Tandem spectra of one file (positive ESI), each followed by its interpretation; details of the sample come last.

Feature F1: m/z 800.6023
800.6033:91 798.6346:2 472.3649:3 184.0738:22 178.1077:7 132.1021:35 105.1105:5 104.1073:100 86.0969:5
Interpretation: Best ion formula, uncertain: C48H82NO8+. tR 22.2 min.
Fragment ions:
- 86.0969 = C5H12N+
- 104.1073 = C5H14NO+
- 132.1021 = C6H14NO2+
- 178.1077 = C7H16NO4+
- 800.6033 = precursor

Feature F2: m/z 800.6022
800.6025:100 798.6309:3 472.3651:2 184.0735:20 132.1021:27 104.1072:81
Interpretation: Best ion formula, uncertain: C48H82NO8+. tR 22.2 min.
Fragment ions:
- 104.1072 = C5H14NO+
- 132.1021 = C6H14NO2+
- 800.6025 = precursor

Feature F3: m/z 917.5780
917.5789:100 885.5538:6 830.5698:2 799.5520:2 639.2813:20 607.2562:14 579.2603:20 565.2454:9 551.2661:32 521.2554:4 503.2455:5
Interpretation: Best ion formula, uncertain: C56H77N4O7+. Confidence 0.63. tR 22.2 min.
Chance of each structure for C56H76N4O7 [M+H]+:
- 0.38 C=Cc1c(C)c2cc3nc(c4c5nc(cc6[nH]c(cc1[nH]2)c(C)c6CC)C(C)=C5C(=O)OC4(OC)C(=O)OC)C(CCC(=O)OCC=C(C)CCCC(C)CCCC(C)CCCC(C)C)C3C
- 0.03 C=Cc1c2[nH]c(c1C)C=C1N=C(C(=C(O)C(=O)OC)C3=NC(=CC4=NC(=C2)C(C)=C4CC)C(C)=C3C(=O)OC)C(CCC(=O)OCC=C(C)CCCC(C)CCCC(C)CCCC(C)C)C1C
- 0.59 none of these
Fragment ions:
- 551.2661 = C33H35N4O4+
- 565.2454 = C33H33N4O5+
- 579.2603 = C34H35N4O5+
- 607.2562 = C35H35N4O6+
- 639.2813 = C36H39N4O7+
- 885.5538 = C55H73N4O6+ loss of CH4O
- 917.5789 = precursor

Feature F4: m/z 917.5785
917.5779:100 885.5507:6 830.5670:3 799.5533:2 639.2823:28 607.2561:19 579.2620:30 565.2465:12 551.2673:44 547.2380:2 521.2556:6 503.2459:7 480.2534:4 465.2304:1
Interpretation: Best ion formula, uncertain: C56H77N4O7+. Confidence 0.63. tR 22.2 min.
Chance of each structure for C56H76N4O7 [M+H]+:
- 0.38 C=Cc1c(C)c2cc3nc(c4c5nc(cc6[nH]c(cc1[nH]2)c(C)c6CC)C(C)=C5C(=O)OC4(OC)C(=O)OC)C(CCC(=O)OCC=C(C)CCCC(C)CCCC(C)CCCC(C)C)C3C
- 0.03 C=Cc1c2[nH]c(c1C)C=C1N=C(C(=C(O)C(=O)OC)C3=NC(=CC4=NC(=C2)C(C)=C4CC)C(C)=C3C(=O)OC)C(CCC(=O)OCC=C(C)CCCC(C)CCCC(C)CCCC(C)C)C1C
- 0.59 none of these
Fragment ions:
- 480.2534 = C32H34NO3+
- 547.2380 = C33H31N4O4+
- 551.2673 = C33H35N4O4+
- 565.2465 = C33H33N4O5+
- 579.2620 = C34H35N4O5+
- 607.2561 = C35H35N4O6+
- 639.2823 = C36H39N4O7+
- 885.5507 = C55H73N4O6+ loss of CH4O
- 917.5779 = precursor

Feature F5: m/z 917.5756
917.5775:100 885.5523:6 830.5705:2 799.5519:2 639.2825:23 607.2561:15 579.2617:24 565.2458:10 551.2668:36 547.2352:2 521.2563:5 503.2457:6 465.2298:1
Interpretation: Best ion formula, uncertain: C56H77N4O7+. Confidence 0.63. tR 22.2 min.
Chance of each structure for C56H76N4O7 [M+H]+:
- 0.38 C=Cc1c(C)c2cc3nc(c4c5nc(cc6[nH]c(cc1[nH]2)c(C)c6CC)C(C)=C5C(=O)OC4(OC)C(=O)OC)C(CCC(=O)OCC=C(C)CCCC(C)CCCC(C)CCCC(C)C)C3C
- 0.03 C=Cc1c2[nH]c(c1C)C=C1N=C(C(=C(O)C(=O)OC)C3=NC(=CC4=NC(=C2)C(C)=C4CC)C(C)=C3C(=O)OC)C(CCC(=O)OCC=C(C)CCCC(C)CCCC(C)CCCC(C)C)C1C
- 0.59 none of these
Fragment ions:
- 547.2352 = C33H31N4O4+
- 551.2668 = C33H35N4O4+
- 565.2458 = C33H33N4O5+
- 579.2617 = C34H35N4O5+
- 607.2561 = C35H35N4O6+
- 639.2825 = C36H39N4O7+
- 885.5523 = C55H73N4O6+ loss of CH4O
- 917.5775 = precursor

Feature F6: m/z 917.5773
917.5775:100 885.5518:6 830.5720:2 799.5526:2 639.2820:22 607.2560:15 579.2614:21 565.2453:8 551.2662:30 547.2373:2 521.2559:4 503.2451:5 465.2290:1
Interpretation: Best ion formula, uncertain: C56H77N4O7+. Confidence 0.54. tR 22.4 min.
Chance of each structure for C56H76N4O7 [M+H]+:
- 0.24 C=Cc1c(C)c2cc3nc(c4c5nc(cc6[nH]c(cc1[nH]2)c(C)c6CC)C(C)=C5C(=O)OC4(OC)C(=O)OC)C(CCC(=O)OCC=C(C)CCCC(C)CCCC(C)CCCC(C)C)C3C
- 0.04 C=Cc1c2[nH]c(c1C)C=C1N=C(C(=C(O)C(=O)OC)C3=NC(=CC4=NC(=C2)C(C)=C4CC)C(C)=C3C(=O)OC)C(CCC(=O)OCC=C(C)CCCC(C)CCCC(C)CCCC(C)C)C1C
- 0.72 none of these
Fragment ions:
- 547.2373 = C33H31N4O4+
- 551.2662 = C33H35N4O4+
- 565.2453 = C33H33N4O5+
- 579.2614 = C34H35N4O5+
- 607.2560 = C35H35N4O6+
- 639.2820 = C36H39N4O7+
- 885.5518 = C55H73N4O6+ loss of CH4O
- 917.5775 = precursor

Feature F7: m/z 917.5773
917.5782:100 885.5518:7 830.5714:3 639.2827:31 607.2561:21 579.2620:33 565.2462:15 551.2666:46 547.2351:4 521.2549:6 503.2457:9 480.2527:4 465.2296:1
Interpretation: Best ion formula, uncertain: C56H77N4O7+. Confidence 0.63. tR 22.5 min.
Chance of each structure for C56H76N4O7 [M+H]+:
- 0.38 C=Cc1c(C)c2cc3nc(c4c5nc(cc6[nH]c(cc1[nH]2)c(C)c6CC)C(C)=C5C(=O)OC4(OC)C(=O)OC)C(CCC(=O)OCC=C(C)CCCC(C)CCCC(C)CCCC(C)C)C3C
- 0.03 C=Cc1c2[nH]c(c1C)C=C1N=C(C(=C(O)C(=O)OC)C3=NC(=CC4=NC(=C2)C(C)=C4CC)C(C)=C3C(=O)OC)C(CCC(=O)OCC=C(C)CCCC(C)CCCC(C)CCCC(C)C)C1C
- 0.59 none of these
Fragment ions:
- 547.2351 = C33H31N4O4+
- 551.2666 = C33H35N4O4+
- 565.2462 = C33H33N4O5+
- 579.2620 = C34H35N4O5+
- 607.2561 = C35H35N4O6+
- 639.2827 = C36H39N4O7+
- 885.5518 = C55H73N4O6+ loss of CH4O
- 917.5782 = precursor

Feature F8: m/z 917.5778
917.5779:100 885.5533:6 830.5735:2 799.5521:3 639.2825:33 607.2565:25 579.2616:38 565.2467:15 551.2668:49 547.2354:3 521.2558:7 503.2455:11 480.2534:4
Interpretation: [M+H]+ of C56H76N4O7; a weak lead is C=Cc1c(C)c2cc3nc(c4c5nc(cc6[nH]c(cc1[nH]2)c(C)c6CC)C(C)=C5C(=O)OC4(OC)C(=O)OC)C(CCC(=O)OCC=C(C)CCCC(C)CCCC(C)CCCC(C)C)C3C or something close to it. A better scan would help confirm this. Confidence 0.60. tR 22.5 min.
Chance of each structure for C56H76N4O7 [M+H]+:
- 0.60 C=Cc1c(C)c2cc3nc(c4c5nc(cc6[nH]c(cc1[nH]2)c(C)c6CC)C(C)=C5C(=O)OC4(OC)C(=O)OC)C(CCC(=O)OCC=C(C)CCCC(C)CCCC(C)CCCC(C)C)C3C
- 0.40 none of these
Fragment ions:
- 480.2534 = C32H34NO3+
- 547.2354 = C33H31N4O4+
- 551.2668 = C33H35N4O4+
- 565.2467 = C33H33N4O5+
- 579.2616 = C34H35N4O5+
- 607.2565 = C35H35N4O6+
- 639.2825 = C36H39N4O7+
- 885.5533 = C55H73N4O6+ loss of CH4O
- 917.5779 = precursor

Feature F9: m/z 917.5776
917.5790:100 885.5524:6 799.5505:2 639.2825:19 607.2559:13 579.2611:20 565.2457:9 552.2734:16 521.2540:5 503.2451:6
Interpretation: [M+H]+ of C56H76N4O7; a weak lead is C=Cc1c(C)c2cc3nc(c4c5nc(cc6[nH]c(cc1[nH]2)c(C)c6CC)C(C)=C5C(=O)OC4(OC)C(=O)OC)C(CCC(=O)OCC=C(C)CCCC(C)CCCC(C)CCCC(C)C)C3C or something close to it. A better scan would help confirm this. Confidence 0.60. tR 22.7 min.
Chance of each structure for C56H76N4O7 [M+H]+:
- 0.60 C=Cc1c(C)c2cc3nc(c4c5nc(cc6[nH]c(cc1[nH]2)c(C)c6CC)C(C)=C5C(=O)OC4(OC)C(=O)OC)C(CCC(=O)OCC=C(C)CCCC(C)CCCC(C)CCCC(C)C)C3C
- 0.40 none of these
Fragment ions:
- 565.2457 = C33H33N4O5+
- 579.2611 = C34H35N4O5+
- 607.2559 = C35H35N4O6+
- 639.2825 = C36H39N4O7+
- 885.5524 = C55H73N4O6+ loss of CH4O
- 917.5790 = precursor

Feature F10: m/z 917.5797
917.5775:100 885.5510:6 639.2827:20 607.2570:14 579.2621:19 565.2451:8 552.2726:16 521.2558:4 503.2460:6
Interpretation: [M+H]+ of C56H76N4O7; a weak lead is C=Cc1c(C)c2cc3nc(c4c5nc(cc6[nH]c(cc1[nH]2)c(C)c6CC)C(C)=C5C(=O)OC4(OC)C(=O)OC)C(CCC(=O)OCC=C(C)CCCC(C)CCCC(C)CCCC(C)C)C3C or something close to it. A better scan would help confirm this. Confidence 0.60. tR 22.7 min.
Chance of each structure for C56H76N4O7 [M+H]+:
- 0.60 C=Cc1c(C)c2cc3nc(c4c5nc(cc6[nH]c(cc1[nH]2)c(C)c6CC)C(C)=C5C(=O)OC4(OC)C(=O)OC)C(CCC(=O)OCC=C(C)CCCC(C)CCCC(C)CCCC(C)C)C3C
- 0.40 none of these
Fragment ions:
- 565.2451 = C33H33N4O5+
- 579.2621 = C34H35N4O5+
- 607.2570 = C35H35N4O6+
- 639.2827 = C36H39N4O7+
- 885.5510 = C55H73N4O6+ loss of CH4O
- 917.5775 = precursor

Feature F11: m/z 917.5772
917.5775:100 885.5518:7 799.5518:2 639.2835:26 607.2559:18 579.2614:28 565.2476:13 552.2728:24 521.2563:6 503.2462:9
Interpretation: [M+H]+ of C56H76N4O7; a weak lead is C=Cc1c(C)c2cc3nc(c4c5nc(cc6[nH]c(cc1[nH]2)c(C)c6CC)C(C)=C5C(=O)OC4(OC)C(=O)OC)C(CCC(=O)OCC=C(C)CCCC(C)CCCC(C)CCCC(C)C)C3C or something close to it. A better scan would help confirm this. Confidence 0.60. tR 22.7 min.
Chance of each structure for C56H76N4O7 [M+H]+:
- 0.60 C=Cc1c(C)c2cc3nc(c4c5nc(cc6[nH]c(cc1[nH]2)c(C)c6CC)C(C)=C5C(=O)OC4(OC)C(=O)OC)C(CCC(=O)OCC=C(C)CCCC(C)CCCC(C)CCCC(C)C)C3C
- 0.40 none of these
Fragment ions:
- 565.2476 = C33H33N4O5+
- 579.2614 = C34H35N4O5+
- 607.2559 = C35H35N4O6+
- 639.2835 = C36H39N4O7+
- 885.5518 = C55H73N4O6+ loss of CH4O
- 917.5775 = precursor

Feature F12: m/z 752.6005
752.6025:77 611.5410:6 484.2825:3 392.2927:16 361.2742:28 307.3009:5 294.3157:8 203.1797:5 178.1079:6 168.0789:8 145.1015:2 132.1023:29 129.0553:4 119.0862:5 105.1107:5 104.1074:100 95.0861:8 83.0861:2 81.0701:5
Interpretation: Best ion formula, uncertain: C44H82NO8+. tR 22.8 min.
Fragment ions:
- 81.0701 = C6H9+
- 95.0861 = C7H11+
- 104.1074 = C5H14NO+
- 119.0862 = C9H11+
- 132.1023 = C6H14NO2+
- 178.1079 = C7H16NO4+
- 203.1797 = C15H23+
- 294.3157 = C20H40N+
- 307.3009 = C21H39O+
- 361.2742 = C23H37O3+
- 392.2927 = C24H40O4+•
- 611.5410 = C41H71O3+ loss of C3H11NO5
- 752.6025 = precursor

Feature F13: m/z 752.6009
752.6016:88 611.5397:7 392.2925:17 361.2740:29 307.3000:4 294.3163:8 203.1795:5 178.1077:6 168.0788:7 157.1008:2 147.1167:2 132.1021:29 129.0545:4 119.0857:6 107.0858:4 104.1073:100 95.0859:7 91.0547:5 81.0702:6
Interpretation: Best ion formula, uncertain: C44H82NO8+. tR 22.8 min.
Fragment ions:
- 81.0702 = C6H9+
- 91.0547 = C7H7+
- 95.0859 = C7H11+
- 104.1073 = C5H14NO+
- 107.0858 = C8H11+
- 119.0857 = C9H11+
- 132.1021 = C6H14NO2+
- 178.1077 = C7H16NO4+
- 203.1795 = C15H23+
- 294.3163 = C20H40N+
- 307.3000 = C21H39O+
- 361.2740 = C23H37O3+
- 392.2925 = C24H40O4+•
- 611.5397 = C41H71O3+ loss of C3H11NO5
- 752.6016 = precursor

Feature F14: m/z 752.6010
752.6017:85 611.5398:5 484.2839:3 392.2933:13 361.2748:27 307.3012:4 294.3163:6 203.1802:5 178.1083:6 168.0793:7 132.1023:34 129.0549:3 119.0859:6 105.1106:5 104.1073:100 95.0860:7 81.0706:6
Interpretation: Best ion formula, uncertain: C44H82NO8+. tR 22.8 min.
Fragment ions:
- 81.0706 = C6H9+
- 95.0860 = C7H11+
- 104.1073 = C5H14NO+
- 119.0859 = C9H11+
- 132.1023 = C6H14NO2+
- 178.1083 = C7H16NO4+
- 203.1802 = C15H23+
- 294.3163 = C20H40N+
- 361.2748 = C23H37O3+
- 611.5398 = C41H71O3+ loss of C3H11NO5
- 752.6017 = precursor

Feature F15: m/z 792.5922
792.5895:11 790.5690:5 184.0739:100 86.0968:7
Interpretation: Ion C46H83NO7P+, likely [M+H]+ of C46H82NO7P; structure open. Class: Glycerophospholipids. Confidence 0.82. tR 22.9 min.
Fragment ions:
- 86.0968 = C5H12N+
- 792.5895 = precursor

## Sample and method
Organism: Orbicella faveolata
Acquired on: impact II
Preparation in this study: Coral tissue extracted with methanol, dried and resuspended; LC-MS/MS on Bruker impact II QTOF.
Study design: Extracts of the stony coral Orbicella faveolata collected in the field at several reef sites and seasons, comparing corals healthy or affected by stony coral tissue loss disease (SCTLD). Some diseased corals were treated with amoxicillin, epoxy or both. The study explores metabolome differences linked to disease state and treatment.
Health: healthy (SCTLD absent)
Setting: Sand
Material: coral tissue extract
Time: Fall
Project: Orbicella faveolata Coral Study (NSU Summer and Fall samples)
